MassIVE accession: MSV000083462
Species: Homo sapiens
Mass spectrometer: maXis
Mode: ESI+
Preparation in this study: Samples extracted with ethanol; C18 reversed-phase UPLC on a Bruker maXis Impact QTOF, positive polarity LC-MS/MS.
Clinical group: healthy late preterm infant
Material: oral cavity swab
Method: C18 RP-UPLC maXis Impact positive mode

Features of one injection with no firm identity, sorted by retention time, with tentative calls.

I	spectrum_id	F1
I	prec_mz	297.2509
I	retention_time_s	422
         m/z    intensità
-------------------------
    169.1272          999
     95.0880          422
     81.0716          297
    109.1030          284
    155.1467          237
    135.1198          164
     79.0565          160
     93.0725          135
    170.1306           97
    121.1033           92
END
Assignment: No formula scored well. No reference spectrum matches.

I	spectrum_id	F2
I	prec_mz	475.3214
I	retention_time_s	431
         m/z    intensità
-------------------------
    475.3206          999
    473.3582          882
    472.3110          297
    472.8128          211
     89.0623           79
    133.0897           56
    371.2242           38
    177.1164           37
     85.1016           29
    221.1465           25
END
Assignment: Best ion formula, uncertain: C27H43N2O5+. This spectrum alone may not be enough to confirm it. Some main peaks are unassigned, so the spectrum may be mixed.

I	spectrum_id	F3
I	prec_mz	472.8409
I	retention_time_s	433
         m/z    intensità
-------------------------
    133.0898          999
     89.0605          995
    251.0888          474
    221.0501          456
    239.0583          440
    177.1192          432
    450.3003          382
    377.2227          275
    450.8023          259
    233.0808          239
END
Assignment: Small ions: 89.0605 C4H9O2+. Commonly read as 89.0605 (polyethylene glycol unit), though other structures fit. No formula scored well. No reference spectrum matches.

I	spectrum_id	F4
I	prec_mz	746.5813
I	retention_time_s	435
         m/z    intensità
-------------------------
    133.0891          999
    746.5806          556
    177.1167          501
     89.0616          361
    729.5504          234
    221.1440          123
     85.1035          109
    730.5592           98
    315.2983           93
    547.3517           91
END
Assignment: Precursor loses NH3 to 729.5504. No formula scored well. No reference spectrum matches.

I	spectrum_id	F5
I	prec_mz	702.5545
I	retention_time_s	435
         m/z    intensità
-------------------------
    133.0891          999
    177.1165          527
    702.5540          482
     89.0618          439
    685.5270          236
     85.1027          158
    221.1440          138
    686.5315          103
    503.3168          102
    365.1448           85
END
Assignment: Precursor loses NH3 to 685.5270. Small ions: 85.1027 C6H13+. No formula scored well. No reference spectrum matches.

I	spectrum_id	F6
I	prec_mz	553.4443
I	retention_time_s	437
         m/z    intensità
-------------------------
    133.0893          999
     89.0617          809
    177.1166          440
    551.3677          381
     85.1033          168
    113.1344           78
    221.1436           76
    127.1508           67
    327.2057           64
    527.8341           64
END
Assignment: Best ion formula, uncertain: C28H61N2O8+. This ion alone may not settle the call. Some main peaks are unassigned, so the spectrum may be mixed.

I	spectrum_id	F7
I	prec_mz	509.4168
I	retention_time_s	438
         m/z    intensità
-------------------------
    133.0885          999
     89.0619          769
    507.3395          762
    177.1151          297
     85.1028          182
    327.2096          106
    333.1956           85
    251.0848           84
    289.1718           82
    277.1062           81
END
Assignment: Small ions: 85.1028 C6H13+. No formula scored well. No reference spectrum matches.

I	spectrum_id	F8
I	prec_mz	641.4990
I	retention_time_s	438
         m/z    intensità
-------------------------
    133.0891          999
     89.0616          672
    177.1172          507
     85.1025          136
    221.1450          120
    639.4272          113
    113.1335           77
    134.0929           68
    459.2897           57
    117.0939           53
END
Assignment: Small ions: 113.1335 C8H17+, 85.1025 C6H13+. No formula scored well. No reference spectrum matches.

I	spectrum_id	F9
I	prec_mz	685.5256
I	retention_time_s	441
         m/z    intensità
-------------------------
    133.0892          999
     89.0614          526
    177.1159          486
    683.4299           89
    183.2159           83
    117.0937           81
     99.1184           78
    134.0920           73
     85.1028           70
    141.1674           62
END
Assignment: Small ions: 99.1184 C7H15+, 85.1028 C6H13+. No formula scored well. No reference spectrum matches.

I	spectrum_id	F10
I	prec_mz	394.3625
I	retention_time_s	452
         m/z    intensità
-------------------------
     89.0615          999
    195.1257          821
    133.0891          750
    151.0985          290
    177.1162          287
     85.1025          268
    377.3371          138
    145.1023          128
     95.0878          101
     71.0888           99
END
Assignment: Precursor loses NH3 to 377.3371. Small ions: 85.1025 C6H13+. No formula scored well. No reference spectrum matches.

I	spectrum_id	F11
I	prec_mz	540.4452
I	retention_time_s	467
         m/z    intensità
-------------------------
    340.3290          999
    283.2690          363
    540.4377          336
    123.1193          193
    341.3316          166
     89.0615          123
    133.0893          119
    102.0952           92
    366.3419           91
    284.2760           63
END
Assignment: Best ion formula, uncertain: C28H62NO8+. A better scan would help confirm this.

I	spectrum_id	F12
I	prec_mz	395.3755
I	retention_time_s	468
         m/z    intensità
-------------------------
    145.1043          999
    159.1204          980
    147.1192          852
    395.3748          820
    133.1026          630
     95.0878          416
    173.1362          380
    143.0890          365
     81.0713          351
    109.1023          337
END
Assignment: Small ions: 109.1023 C8H13+, 81.0713 C6H9+. No formula scored well. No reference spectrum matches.

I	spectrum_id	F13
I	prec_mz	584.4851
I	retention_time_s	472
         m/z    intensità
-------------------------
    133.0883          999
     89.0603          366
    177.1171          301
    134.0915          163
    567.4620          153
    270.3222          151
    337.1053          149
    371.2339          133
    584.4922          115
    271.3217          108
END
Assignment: Small ions: 89.0603 C4H9O2+. Commonly read as 89.0603 (polyethylene glycol unit), though other structures fit. No formula scored well. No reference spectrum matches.

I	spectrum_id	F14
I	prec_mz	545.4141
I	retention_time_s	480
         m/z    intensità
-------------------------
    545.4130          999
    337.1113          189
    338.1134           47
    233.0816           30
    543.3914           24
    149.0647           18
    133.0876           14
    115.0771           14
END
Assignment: Best ion formula, uncertain: C32H58NaO5+. This ion alone may not settle the call.

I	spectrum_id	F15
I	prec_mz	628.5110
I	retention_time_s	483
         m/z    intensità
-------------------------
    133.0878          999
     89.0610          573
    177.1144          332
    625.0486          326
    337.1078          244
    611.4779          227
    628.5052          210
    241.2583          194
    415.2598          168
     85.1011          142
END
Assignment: Precursor loses NH3 to 611.4779. Small ions: 89.0610 C4H9O2+, 85.1011 C6H13+. Commonly read as 89.0610 (polyethylene glycol unit), though other structures fit. No formula scored well. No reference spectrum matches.

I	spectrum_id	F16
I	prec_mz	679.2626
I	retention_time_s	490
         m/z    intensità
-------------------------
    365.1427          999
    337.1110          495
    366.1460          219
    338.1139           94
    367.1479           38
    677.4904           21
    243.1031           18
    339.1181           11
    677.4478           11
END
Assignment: Ranked ion formulas (unconfirmed): C33H43O15+, score 0.29. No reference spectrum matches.

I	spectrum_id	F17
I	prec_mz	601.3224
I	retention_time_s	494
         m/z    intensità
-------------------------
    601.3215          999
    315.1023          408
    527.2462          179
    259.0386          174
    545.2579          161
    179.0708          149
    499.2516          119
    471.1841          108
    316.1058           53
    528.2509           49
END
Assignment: Precursor loses C4H8 to 545.2579. Ranked ion formulas (unconfirmed): C30H49O12+, score 0.32. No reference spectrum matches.

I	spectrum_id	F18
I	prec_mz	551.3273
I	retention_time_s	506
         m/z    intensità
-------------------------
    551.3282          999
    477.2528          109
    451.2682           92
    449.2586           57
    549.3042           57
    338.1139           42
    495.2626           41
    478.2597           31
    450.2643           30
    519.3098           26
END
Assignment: C33H44FN2O4+; most likely C33H43FN2O4 as [M+H]+. No structure assigned. A better scan would help confirm this. Estimated probability 0.70.
Peaks:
338.1139 = C20H17FNO3+
450.2643 = C28H36NO4+ loss of C5H8FN
477.2528 = C29H34FN2O3+ loss of C4H10O
495.2626 = C29H36FN2O4+ loss of C4H8
551.3282 = C33H44FN2O4+ precursor
Structure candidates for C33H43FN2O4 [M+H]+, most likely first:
Cc1nc2c(cc(C3CCC(C)(C)CC3)n2C)c(-c2cc(F)c3c(c2C)CCCO3)c1C(OC(C)(C)C)C(=O)O, p=0.27
other, p=0.73

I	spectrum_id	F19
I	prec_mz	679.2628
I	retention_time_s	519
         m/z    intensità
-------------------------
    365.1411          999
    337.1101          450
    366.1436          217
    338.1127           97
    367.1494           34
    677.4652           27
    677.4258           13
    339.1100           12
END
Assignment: Ranked ion formulas (unconfirmed): C33H43O15+, score 0.29. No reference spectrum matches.

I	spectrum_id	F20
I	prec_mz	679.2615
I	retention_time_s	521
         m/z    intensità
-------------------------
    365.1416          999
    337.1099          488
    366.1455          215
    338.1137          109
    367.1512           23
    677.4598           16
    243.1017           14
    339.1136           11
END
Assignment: Ranked ion formulas (unconfirmed): C33H43O15+, score 0.39. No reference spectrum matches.

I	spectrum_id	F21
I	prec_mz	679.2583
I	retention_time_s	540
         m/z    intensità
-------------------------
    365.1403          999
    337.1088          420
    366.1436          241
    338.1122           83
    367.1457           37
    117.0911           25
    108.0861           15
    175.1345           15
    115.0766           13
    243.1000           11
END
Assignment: Ranked ion formulas (unconfirmed): C33H43O15+, score 0.42. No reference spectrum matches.

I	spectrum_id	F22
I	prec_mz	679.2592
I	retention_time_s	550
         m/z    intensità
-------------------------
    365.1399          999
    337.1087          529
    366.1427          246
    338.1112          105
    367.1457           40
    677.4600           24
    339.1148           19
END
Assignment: Ranked ion formulas (unconfirmed): C33H43O15+, score 0.35. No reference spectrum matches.

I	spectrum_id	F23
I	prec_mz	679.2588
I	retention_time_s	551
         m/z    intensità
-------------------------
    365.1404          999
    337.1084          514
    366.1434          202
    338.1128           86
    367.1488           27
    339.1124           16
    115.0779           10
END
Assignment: Ranked ion formulas (unconfirmed): C33H43O15+, score 0.44; C31H44NaO15+, score 0.10. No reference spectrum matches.

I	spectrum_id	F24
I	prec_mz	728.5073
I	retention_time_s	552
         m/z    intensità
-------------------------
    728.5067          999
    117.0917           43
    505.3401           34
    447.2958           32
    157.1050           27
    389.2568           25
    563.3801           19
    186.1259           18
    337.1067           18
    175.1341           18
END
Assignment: Ranked ion formulas (unconfirmed): C43H70NO8+, score 0.19. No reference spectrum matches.

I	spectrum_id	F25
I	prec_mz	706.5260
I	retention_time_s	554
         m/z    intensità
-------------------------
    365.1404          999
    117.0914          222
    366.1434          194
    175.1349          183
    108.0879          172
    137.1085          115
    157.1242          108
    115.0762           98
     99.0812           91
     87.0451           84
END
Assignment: Small ions: 137.1085 C8H13N2+, 87.0451 C4H7O2+. No formula scored well. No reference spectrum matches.

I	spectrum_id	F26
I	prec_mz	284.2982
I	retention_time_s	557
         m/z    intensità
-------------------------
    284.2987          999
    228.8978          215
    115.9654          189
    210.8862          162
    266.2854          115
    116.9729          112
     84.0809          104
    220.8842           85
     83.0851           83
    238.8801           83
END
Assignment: Precursor loses H2O to 266.2854. Small ions: 84.0809 C5H10N+, 83.0851 C6H11+. Commonly read as 84.0809 (lysine or pipecolate immonium), though other structures fit. No formula scored well. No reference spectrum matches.

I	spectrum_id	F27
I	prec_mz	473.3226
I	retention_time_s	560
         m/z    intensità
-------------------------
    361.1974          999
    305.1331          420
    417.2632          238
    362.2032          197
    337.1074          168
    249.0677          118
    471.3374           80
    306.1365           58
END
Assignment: Ranked ion formulas (unconfirmed): C24H45N2O7+, score 0.10. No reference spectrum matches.

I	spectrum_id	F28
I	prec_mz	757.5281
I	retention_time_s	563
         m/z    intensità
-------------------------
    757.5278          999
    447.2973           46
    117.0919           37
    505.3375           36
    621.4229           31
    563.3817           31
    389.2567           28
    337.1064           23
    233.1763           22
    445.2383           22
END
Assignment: Best ion formula, uncertain: C42H75N2NaO6P+. This ion alone may not settle the call. Estimated probability 0.86.
Peaks:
117.0919 = C6H13O2+
445.2383 = C19H39N2NaO6P+
757.5278 = C42H75N2NaO6P+ precursor

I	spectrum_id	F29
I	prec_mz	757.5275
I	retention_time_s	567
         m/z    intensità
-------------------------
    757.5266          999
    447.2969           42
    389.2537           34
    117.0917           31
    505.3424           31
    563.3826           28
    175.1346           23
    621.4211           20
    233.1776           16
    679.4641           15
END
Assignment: Best ion formula, uncertain: C42H75N2NaO6P+. This ion alone may not settle the call. Estimated probability 0.88.
Peaks:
117.0917 = C6H13O2+
757.5266 = C42H75N2NaO6P+ precursor

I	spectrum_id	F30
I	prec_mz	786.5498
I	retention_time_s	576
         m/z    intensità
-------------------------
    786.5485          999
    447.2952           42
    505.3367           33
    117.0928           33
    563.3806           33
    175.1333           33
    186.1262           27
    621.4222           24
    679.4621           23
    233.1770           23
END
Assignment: Tentatively the lipid PC O-36:6 (C44H78NO7P, [M+Na]+). This ion alone may not settle the call. Estimated probability 0.70.
Peaks:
175.1333 = C9H19O3+
447.2952 = C25H45NaO3P+
